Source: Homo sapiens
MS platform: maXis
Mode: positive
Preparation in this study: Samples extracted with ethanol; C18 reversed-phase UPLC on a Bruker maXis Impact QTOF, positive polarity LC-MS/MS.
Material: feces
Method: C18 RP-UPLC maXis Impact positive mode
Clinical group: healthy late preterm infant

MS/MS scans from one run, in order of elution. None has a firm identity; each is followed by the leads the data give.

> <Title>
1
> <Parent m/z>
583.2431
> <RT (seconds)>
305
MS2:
Mz: 143.087; intensity: 18; assignment: C11H11+
Mz: 183.120; intensity: 7
Mz: 201.130; intensity: 32; assignment: C14H17O+
Mz: 283.132; intensity: 9; assignment: C18H19O3+
Mz: 343.156; intensity: 15; assignment: C20H23O5+
Mz: 403.179; intensity: 25
Mz: 463.200; intensity: 41; assignment: C24H31O9+
Mz: 464.206; intensity: 8
Mz: 523.220; intensity: 72; assignment: C26H35O11+
Mz: 524.224; intensity: 22
Mz: 580.358; intensity: 11
Mz: 581.338; intensity: 9
Mz: 581.368; intensity: 9
Mz: 583.245; intensity: 100; assignment: C28H39O13+ precursor
//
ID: Tentative composition C28H39O13+. This scan alone may not settle the call.

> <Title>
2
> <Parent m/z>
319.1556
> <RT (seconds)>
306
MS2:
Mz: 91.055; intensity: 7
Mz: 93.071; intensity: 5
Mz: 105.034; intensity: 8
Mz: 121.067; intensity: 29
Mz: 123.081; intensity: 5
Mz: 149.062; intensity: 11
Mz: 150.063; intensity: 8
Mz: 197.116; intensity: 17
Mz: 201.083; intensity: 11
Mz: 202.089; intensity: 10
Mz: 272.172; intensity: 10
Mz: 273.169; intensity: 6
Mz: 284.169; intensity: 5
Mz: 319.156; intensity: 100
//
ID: Composition C16H24NaO5+; not identified further. This scan alone may not settle the call.

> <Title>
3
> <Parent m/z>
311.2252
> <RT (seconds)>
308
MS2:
Mz: 93.071; intensity: 26; assignment: C7H9+
Mz: 95.087; intensity: 22; assignment: C7H11+
Mz: 105.034; intensity: 49; assignment: C7H5O+
Mz: 107.049; intensity: 21; assignment: C7H7O+
Mz: 107.086; intensity: 25; assignment: C8H11+
Mz: 119.086; intensity: 27; assignment: C9H11+
Mz: 121.103; intensity: 21; assignment: C9H13+
Mz: 141.129; intensity: 22; assignment: C9H17O+
Mz: 145.102; intensity: 22; assignment: C11H13+
Mz: 149.061; intensity: 100; assignment: C9H9O2+
Mz: 165.093; intensity: 28
Mz: 193.125; intensity: 23; assignment: C12H17O2+
Mz: 309.133; intensity: 69
Mz: 309.204; intensity: 24
//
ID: Composition C18H31O4+; not identified further. This scan alone may not settle the call.

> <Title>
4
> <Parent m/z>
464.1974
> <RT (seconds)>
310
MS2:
Mz: 105.034; intensity: 14; assignment: C7H5O+
Mz: 109.103; intensity: 4; assignment: C8H13+
Mz: 149.025; intensity: 26; assignment: C8H5O3+
Mz: 149.061; intensity: 100; assignment: C9H9O2+
Mz: 150.063; intensity: 8
Mz: 155.108; intensity: 7; assignment: C9H15O2+
Mz: 163.076; intensity: 4; assignment: C10H11O2+
Mz: 193.087; intensity: 9; assignment: C11H13O3+
Mz: 233.083; intensity: 4
Mz: 247.087; intensity: 7
Mz: 251.125; intensity: 4
Mz: 387.210; intensity: 14
Mz: 461.274; intensity: 13
Mz: 462.298; intensity: 10
//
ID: Likely formula C23H26O9 ([M+NH4]+, ion C23H30NO9+). Likely class: Benzene and substituted derivatives. This scan alone may not settle the call.
Possible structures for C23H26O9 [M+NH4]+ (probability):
O=C(OCCOCCOC(=O)c1ccccc1C(=O)OCCOCCO)c1ccccc1 (in silico) 0.07
O=C(OCCOCCOCCOCCOC(=O)c1ccccc1C(=O)O)c1ccccc1 (in silico) 0.06
something else 0.87

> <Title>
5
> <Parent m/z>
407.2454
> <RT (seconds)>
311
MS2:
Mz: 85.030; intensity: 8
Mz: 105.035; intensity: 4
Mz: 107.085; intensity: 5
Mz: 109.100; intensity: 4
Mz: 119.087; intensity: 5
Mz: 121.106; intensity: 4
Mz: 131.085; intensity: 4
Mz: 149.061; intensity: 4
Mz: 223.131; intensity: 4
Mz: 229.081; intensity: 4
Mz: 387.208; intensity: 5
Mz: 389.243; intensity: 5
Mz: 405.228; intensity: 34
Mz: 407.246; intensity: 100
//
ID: By mass alone: 85.030 C4H5O2+. Ranked ion formulas (unconfirmed): C23H35O6+ 0.47; C24H31N4O2+ 0.11. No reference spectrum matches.

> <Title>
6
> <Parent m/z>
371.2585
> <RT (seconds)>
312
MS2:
Mz: 105.070; intensity: 15; assignment: C8H9+
Mz: 107.087; intensity: 16; assignment: C8H11+
Mz: 119.086; intensity: 24; assignment: C9H11+
Mz: 133.102; intensity: 19; assignment: C10H13+
Mz: 135.118; intensity: 15; assignment: C10H15+
Mz: 145.104; intensity: 21
Mz: 147.118; intensity: 15; assignment: C11H15+
Mz: 159.119; intensity: 26; assignment: C12H15+
Mz: 199.150; intensity: 16; assignment: C15H19+
Mz: 213.167; intensity: 21
Mz: 245.155; intensity: 20; assignment: C16H21O2+
Mz: 355.268; intensity: 100
Mz: 356.272; intensity: 17
Mz: 371.264; intensity: 32
//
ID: Tentative composition C24H35O3+.

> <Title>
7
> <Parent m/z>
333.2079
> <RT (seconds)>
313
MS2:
Mz: 105.034; intensity: 24; assignment: C7H5O+
Mz: 121.030; intensity: 7; assignment: C7H5O2+
Mz: 149.061; intensity: 100; assignment: C9H9O2+
Mz: 150.065; intensity: 10
Mz: 165.057; intensity: 21; assignment: C9H9O3+
Mz: 333.206; intensity: 15; assignment: C18H30NaO4+ precursor
//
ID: Tentative composition C18H30NaO4+. This ion alone may not settle the call.

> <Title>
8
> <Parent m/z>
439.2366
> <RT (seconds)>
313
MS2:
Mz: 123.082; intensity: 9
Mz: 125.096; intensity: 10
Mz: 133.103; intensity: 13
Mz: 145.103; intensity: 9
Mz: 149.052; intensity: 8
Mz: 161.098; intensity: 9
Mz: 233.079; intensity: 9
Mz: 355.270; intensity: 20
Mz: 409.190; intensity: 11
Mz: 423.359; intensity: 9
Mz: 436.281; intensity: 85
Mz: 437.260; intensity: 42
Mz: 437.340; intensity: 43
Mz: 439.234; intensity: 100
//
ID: No confident formula. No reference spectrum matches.

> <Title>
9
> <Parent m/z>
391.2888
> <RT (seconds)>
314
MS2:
Mz: 93.071; intensity: 11; assignment: C7H9+
Mz: 119.087; intensity: 16; assignment: C9H11+
Mz: 131.086; intensity: 10; assignment: C10H11+
Mz: 133.103; intensity: 18; assignment: C10H13+
Mz: 145.102; intensity: 19; assignment: C11H13+
Mz: 147.118; intensity: 23; assignment: C11H15+
Mz: 159.119; intensity: 11
Mz: 161.135; intensity: 20
Mz: 173.134; intensity: 11; assignment: C13H17+
Mz: 199.152; intensity: 11
Mz: 213.166; intensity: 35; assignment: C16H21+
Mz: 247.172; intensity: 12; assignment: C16H23O2+
Mz: 355.266; intensity: 100; assignment: C24H35O2+
Mz: 356.271; intensity: 20
//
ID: Likely formula C24H38O4 ([M+H]+, ion C24H39O4+). Likely class: Steroids and steroid derivatives. This scan alone may not settle the call.
Possible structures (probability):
CC(CCC(=O)O)C1CCC2C3CC(=O)C4CC(O)CCC4(C)C3CCC12C as [M+H]+ 0.13
3beta,7beta-Dihydroxychol-5-en-24-oic Acid, CC(CCC(=O)O)C1CCC2C3C(O)C=C4CC(O)CCC4(C)C3CCC12C as [M+H]+ 0.05
Muricholic acid, CC(CCC(=O)O)C1CCC2C3C(O)C(O)C4CC(O)CCC4(C)C3CCC12C as [M+H-H2O]+ 0.03
12alpha-hydroxy-3-oxo-5beta-cholan-24-oate, CC(CCC(=O)O)C1CCC2C3CCC4CC(=O)CCC4(C)C3CC(O)C12C as [M+H]+ 0.03
something else 0.76

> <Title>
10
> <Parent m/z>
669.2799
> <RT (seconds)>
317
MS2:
Mz: 169.102; intensity: 10; assignment: C13H13+
Mz: 227.146; intensity: 20; assignment: C16H19O+
Mz: 287.168; intensity: 7; assignment: C18H23O3+
Mz: 337.107; intensity: 6
Mz: 353.197; intensity: 16
Mz: 353.234; intensity: 6
Mz: 369.176; intensity: 6; assignment: C15H29O10+
Mz: 429.195; intensity: 10; assignment: C17H33O12+
Mz: 489.216; intensity: 12
Mz: 549.236; intensity: 30
Mz: 550.236; intensity: 10
Mz: 609.259; intensity: 57
Mz: 610.262; intensity: 22
Mz: 669.280; intensity: 100; assignment: C30H46NaO15+ precursor
//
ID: Tentative composition C30H46NaO15+. This scan alone may not settle the call.

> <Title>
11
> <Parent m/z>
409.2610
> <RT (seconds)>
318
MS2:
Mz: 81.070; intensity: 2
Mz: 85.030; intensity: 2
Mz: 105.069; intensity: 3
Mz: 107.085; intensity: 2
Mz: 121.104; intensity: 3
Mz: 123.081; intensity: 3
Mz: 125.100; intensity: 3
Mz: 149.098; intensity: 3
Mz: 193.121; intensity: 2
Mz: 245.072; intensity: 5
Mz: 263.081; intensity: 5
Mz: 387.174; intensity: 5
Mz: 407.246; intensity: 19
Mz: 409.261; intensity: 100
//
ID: Tentative composition C23H37O6+. This scan alone may not settle the call.

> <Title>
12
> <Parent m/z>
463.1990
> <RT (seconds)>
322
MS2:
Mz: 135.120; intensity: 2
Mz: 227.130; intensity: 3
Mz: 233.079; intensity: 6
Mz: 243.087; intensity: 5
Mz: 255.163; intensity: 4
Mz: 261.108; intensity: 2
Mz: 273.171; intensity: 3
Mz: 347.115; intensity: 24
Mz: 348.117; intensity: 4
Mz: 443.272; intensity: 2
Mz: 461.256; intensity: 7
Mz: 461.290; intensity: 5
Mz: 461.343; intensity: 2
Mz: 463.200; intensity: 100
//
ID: Tentative composition C22H32NaO9+. This scan alone may not settle the call.

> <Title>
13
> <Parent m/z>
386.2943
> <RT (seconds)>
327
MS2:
Mz: 81.070; intensity: 10; assignment: C6H9+
Mz: 83.086; intensity: 9; assignment: C6H11+
Mz: 85.029; intensity: 6; assignment: C4H5O2+
Mz: 95.086; intensity: 54; assignment: C7H11+
Mz: 96.089; intensity: 4
Mz: 97.102; intensity: 7; assignment: C7H13+
Mz: 109.102; intensity: 50; assignment: C8H13+
Mz: 123.118; intensity: 15; assignment: C9H15+
Mz: 144.103; intensity: 14; assignment: C7H14NO2+
Mz: 165.165; intensity: 28; assignment: C12H21+
Mz: 166.168; intensity: 4
Mz: 183.176; intensity: 31; assignment: C12H23O+
Mz: 327.219; intensity: 4; assignment: C18H31O5+
Mz: 386.295; intensity: 100; assignment: C21H40NO5+ precursor
//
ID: Likely formula C21H39NO5 ([M+H]+, ion C21H40NO5+).

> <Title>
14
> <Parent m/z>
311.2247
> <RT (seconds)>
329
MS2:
Mz: 91.054; intensity: 16; assignment: C7H7+
Mz: 95.049; intensity: 14; assignment: C6H7O+
Mz: 95.086; intensity: 17; assignment: C7H11+
Mz: 105.033; intensity: 41; assignment: C7H5O+
Mz: 107.087; intensity: 15; assignment: C8H11+
Mz: 119.050; intensity: 14; assignment: C8H7O+
Mz: 121.101; intensity: 11; assignment: C9H13+
Mz: 147.044; intensity: 13; assignment: C9H7O2+
Mz: 149.061; intensity: 100; assignment: C9H9O2+
Mz: 149.097; intensity: 16; assignment: C10H13O+
Mz: 151.113; intensity: 11; assignment: C10H15O+
Mz: 158.193; intensity: 14
Mz: 200.201; intensity: 11
Mz: 275.203; intensity: 13; assignment: C18H27O2+
//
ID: Composition C18H31O4+; not identified further. This scan alone may not settle the call.

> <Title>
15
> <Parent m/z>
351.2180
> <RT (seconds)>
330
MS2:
Mz: 81.070; intensity: 10; assignment: C6H9+
Mz: 93.071; intensity: 11; assignment: C7H9+
Mz: 105.070; intensity: 11; assignment: C8H9+
Mz: 107.086; intensity: 8; assignment: C8H11+
Mz: 109.102; intensity: 13; assignment: C8H13+
Mz: 121.102; intensity: 8; assignment: C9H13+
Mz: 123.081; intensity: 8; assignment: C8H11O+
Mz: 133.103; intensity: 13; assignment: C10H13+
Mz: 147.118; intensity: 17; assignment: C11H15+
Mz: 149.133; intensity: 9; assignment: C11H17+
Mz: 161.135; intensity: 12
Mz: 335.193; intensity: 12
Mz: 349.202; intensity: 22
Mz: 351.217; intensity: 100; assignment: C20H31O5+ precursor
//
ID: Likely formula C20H30O5 ([M+H]+, ion C20H31O5+).

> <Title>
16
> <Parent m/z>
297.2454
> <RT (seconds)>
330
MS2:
Mz: 81.070; intensity: 63; assignment: C6H9+
Mz: 83.086; intensity: 84; assignment: C6H11+
Mz: 91.055; intensity: 50; assignment: C7H7+
Mz: 93.071; intensity: 100; assignment: C7H9+
Mz: 95.086; intensity: 88; assignment: C7H11+
Mz: 107.087; intensity: 75; assignment: C8H11+
Mz: 109.101; intensity: 60; assignment: C8H13+
Mz: 111.080; intensity: 43; assignment: C7H11O+
Mz: 119.086; intensity: 40; assignment: C9H11+
Mz: 121.102; intensity: 88; assignment: C9H13+
Mz: 133.065; intensity: 42; assignment: C9H9O+
Mz: 135.118; intensity: 82; assignment: C10H15+
Mz: 149.134; intensity: 75; assignment: C11H17+
Mz: 163.114; intensity: 37; assignment: C11H15O+
//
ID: A weak lead: FA 18:2;O, C18H32O3, [M+H]+.

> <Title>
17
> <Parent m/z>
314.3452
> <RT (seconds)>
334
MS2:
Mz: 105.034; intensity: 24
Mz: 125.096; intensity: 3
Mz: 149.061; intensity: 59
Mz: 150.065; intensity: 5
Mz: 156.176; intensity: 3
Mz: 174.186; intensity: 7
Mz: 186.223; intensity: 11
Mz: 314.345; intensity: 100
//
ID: Tentative composition C20H44NO+. This scan alone may not settle the call.

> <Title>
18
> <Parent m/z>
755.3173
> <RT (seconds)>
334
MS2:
Mz: 195.117; intensity: 4
Mz: 253.161; intensity: 10; assignment: C18H21O+
Mz: 313.183; intensity: 5
Mz: 385.196; intensity: 6
Mz: 409.260; intensity: 5
Mz: 515.232; intensity: 5
Mz: 575.252; intensity: 10
Mz: 576.248; intensity: 3
Mz: 635.274; intensity: 22
Mz: 636.283; intensity: 6
Mz: 695.295; intensity: 45
Mz: 696.297; intensity: 18
Mz: 697.301; intensity: 3
Mz: 755.316; intensity: 100; assignment: C34H52NaO17+ precursor
//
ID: Tentative composition C34H52NaO17+.

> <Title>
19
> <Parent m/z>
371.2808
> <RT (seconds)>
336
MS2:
Mz: 93.068; intensity: 10; assignment: C7H9+
Mz: 95.086; intensity: 14; assignment: C7H11+
Mz: 105.070; intensity: 8; assignment: C8H9+
Mz: 107.085; intensity: 9; assignment: C8H11+
Mz: 109.102; intensity: 16; assignment: C8H13+
Mz: 111.081; intensity: 7; assignment: C7H11O+
Mz: 147.043; intensity: 24; assignment: C9H7O2+
Mz: 149.061; intensity: 18; assignment: C9H9O2+
Mz: 151.112; intensity: 8; assignment: C10H15O+
Mz: 229.145; intensity: 23; assignment: C12H21O4+
Mz: 277.218; intensity: 8; assignment: C18H29O2+
Mz: 351.182; intensity: 7
Mz: 369.265; intensity: 14
Mz: 371.281; intensity: 100; assignment: C21H39O5+ precursor
//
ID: Tentative composition C21H39O5+. This scan alone may not settle the call.

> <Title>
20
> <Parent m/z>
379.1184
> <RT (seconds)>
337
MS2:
Mz: 107.086; intensity: 9; assignment: C8H11+
Mz: 109.064; intensity: 8
Mz: 109.101; intensity: 13; assignment: C8H13+
Mz: 111.082; intensity: 6; assignment: C7H11O+
Mz: 123.118; intensity: 6; assignment: C9H15+
Mz: 133.101; intensity: 8; assignment: C10H13+
Mz: 147.118; intensity: 6; assignment: C11H15+
Mz: 151.112; intensity: 7; assignment: C10H15O+
Mz: 335.191; intensity: 6
Mz: 354.210; intensity: 8
Mz: 360.220; intensity: 6
Mz: 377.198; intensity: 11
Mz: 377.232; intensity: 26
Mz: 379.118; intensity: 100; assignment: C20H20NaO6+ precursor
//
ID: Tentative composition C20H20NaO6+. This scan alone may not settle the call.

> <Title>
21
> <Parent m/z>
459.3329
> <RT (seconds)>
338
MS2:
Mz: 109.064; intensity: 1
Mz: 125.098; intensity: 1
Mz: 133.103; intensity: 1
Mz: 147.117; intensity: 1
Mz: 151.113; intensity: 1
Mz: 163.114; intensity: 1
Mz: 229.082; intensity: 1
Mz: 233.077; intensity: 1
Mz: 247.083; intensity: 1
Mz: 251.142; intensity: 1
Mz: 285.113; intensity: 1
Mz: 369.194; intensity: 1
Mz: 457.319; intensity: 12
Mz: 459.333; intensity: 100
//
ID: No confident formula. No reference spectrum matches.

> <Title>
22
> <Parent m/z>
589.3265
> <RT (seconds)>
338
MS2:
Mz: 125.097; intensity: 30; assignment: C8H13O+
Mz: 153.093; intensity: 17; assignment: C9H13O2+
Mz: 157.087; intensity: 16; assignment: C8H13O3+
Mz: 171.103; intensity: 29; assignment: C9H15O3+
Mz: 175.098; intensity: 18; assignment: C8H15O4+
Mz: 189.114; intensity: 46; assignment: C9H17O4+
Mz: 213.114; intensity: 46; assignment: C11H17O4+
Mz: 227.130; intensity: 100; assignment: C12H19O4+
Mz: 383.210; intensity: 40; assignment: C20H31O7+
Mz: 397.226; intensity: 24; assignment: C21H33O7+
Mz: 401.220; intensity: 49; assignment: C20H33O8+
Mz: 415.236; intensity: 28; assignment: C21H35O8+
Mz: 553.307; intensity: 15; assignment: C29H45O10+
Mz: 571.314; intensity: 16; assignment: C29H47O11+
//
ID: Tentative composition C29H49O12+. This ion alone may not settle the call.

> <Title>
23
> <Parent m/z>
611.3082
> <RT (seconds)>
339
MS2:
Mz: 125.097; intensity: 1; assignment: C8H13O+
Mz: 197.079; intensity: 3
Mz: 211.095; intensity: 5
Mz: 213.115; intensity: 2
Mz: 227.129; intensity: 3; assignment: C12H19O4+
Mz: 337.108; intensity: 1; assignment: C11H22NaO10+
Mz: 401.217; intensity: 1
Mz: 423.202; intensity: 16
Mz: 424.207; intensity: 3
Mz: 437.219; intensity: 10
Mz: 438.225; intensity: 2
Mz: 608.312; intensity: 1
Mz: 609.328; intensity: 5
Mz: 611.310; intensity: 100; assignment: C29H48NaO12+ precursor
//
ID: Tentative composition C29H48NaO12+.

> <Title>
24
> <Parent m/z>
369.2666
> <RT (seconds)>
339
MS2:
Mz: 81.070; intensity: 25; assignment: C6H9+
Mz: 85.029; intensity: 43; assignment: C4H5O2+
Mz: 107.085; intensity: 30; assignment: C8H11+
Mz: 109.101; intensity: 73; assignment: C8H13+
Mz: 119.085; intensity: 29; assignment: C9H11+
Mz: 133.101; intensity: 30; assignment: C10H13+
Mz: 135.118; intensity: 23; assignment: C10H15+
Mz: 137.098; intensity: 28; assignment: C9H13O+
Mz: 155.107; intensity: 29; assignment: C9H15O2+
Mz: 229.145; intensity: 69; assignment: C12H21O4+
Mz: 247.087; intensity: 24
Mz: 277.220; intensity: 30; assignment: C18H29O2+
Mz: 367.198; intensity: 27
Mz: 369.264; intensity: 100; assignment: C21H37O5+ precursor
//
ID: Likely formula C21H36O5 ([M+H]+, ion C21H37O5+).

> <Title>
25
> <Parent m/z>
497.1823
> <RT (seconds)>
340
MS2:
Mz: 133.089; intensity: 1
Mz: 233.080; intensity: 29
Mz: 234.083; intensity: 3
Mz: 261.112; intensity: 3
Mz: 305.102; intensity: 2
Mz: 381.099; intensity: 25; assignment: C19H18NaO7+
Mz: 382.102; intensity: 6
Mz: 495.295; intensity: 1
Mz: 497.182; intensity: 100; assignment: C25H30NaO9+ precursor
//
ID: Likely formula C25H30O9 ([M+Na]+, ion C25H30NaO9+). Likely class: Benzene and substituted derivatives.

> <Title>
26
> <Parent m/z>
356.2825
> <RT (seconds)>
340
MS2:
Mz: 85.029; intensity: 100; assignment: C4H5O2+
Mz: 105.035; intensity: 32; assignment: C7H5O+
Mz: 107.086; intensity: 13; assignment: C8H11+
Mz: 109.103; intensity: 11
Mz: 121.030; intensity: 12; assignment: C7H5O2+
Mz: 133.102; intensity: 14; assignment: C10H13+
Mz: 144.102; intensity: 23; assignment: C7H14NO2+
Mz: 145.104; intensity: 11
Mz: 147.047; intensity: 13
Mz: 149.061; intensity: 24; assignment: C9H9O2+
Mz: 191.070; intensity: 13
Mz: 297.211; intensity: 23
Mz: 298.213; intensity: 11
Mz: 356.283; intensity: 57; assignment: C20H38NO4+ precursor
//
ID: Composition C20H38NO4+; not identified further. Likely class: Fatty Acyls.

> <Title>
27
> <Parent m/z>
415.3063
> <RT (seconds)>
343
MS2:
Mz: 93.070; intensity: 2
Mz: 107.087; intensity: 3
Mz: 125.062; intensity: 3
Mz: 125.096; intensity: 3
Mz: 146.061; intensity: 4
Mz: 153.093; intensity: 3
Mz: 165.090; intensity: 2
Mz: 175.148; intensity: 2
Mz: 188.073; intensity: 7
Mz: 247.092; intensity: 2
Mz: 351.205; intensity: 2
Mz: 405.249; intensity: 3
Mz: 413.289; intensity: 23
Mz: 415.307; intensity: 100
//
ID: By mass alone: 125.062 C7H9O2+, 107.087 C8H11+. No confident formula. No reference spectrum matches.

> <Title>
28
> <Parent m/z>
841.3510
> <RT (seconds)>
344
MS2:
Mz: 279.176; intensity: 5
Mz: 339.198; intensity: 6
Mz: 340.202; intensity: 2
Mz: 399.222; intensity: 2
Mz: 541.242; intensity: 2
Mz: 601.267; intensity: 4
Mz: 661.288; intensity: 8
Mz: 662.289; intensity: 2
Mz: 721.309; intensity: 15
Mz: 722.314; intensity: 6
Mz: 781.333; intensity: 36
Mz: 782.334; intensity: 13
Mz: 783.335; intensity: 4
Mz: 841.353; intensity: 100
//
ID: Neutral losses: C2H4O2 to 781.333, C6H12O6 to 661.288. No confident formula. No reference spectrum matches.

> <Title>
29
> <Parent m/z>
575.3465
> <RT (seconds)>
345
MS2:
Mz: 125.096; intensity: 62; assignment: C8H13O+
Mz: 171.103; intensity: 32; assignment: C9H15O3+
Mz: 189.113; intensity: 69; assignment: C9H17O4+
Mz: 227.129; intensity: 100; assignment: C12H19O4+
Mz: 245.140; intensity: 45; assignment: C12H21O5+
Mz: 261.111; intensity: 59; assignment: C15H17O4+
Mz: 335.222; intensity: 22; assignment: C20H31O4+
Mz: 337.108; intensity: 66
Mz: 365.139; intensity: 17
Mz: 369.232; intensity: 36; assignment: C20H33O6+
Mz: 387.241; intensity: 49; assignment: C20H35O7+
Mz: 415.237; intensity: 26; assignment: C21H35O8+
Mz: 539.327; intensity: 16; assignment: C29H47O9+
Mz: 557.336; intensity: 15; assignment: C29H49O10+
//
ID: Tentative composition C29H51O11+.
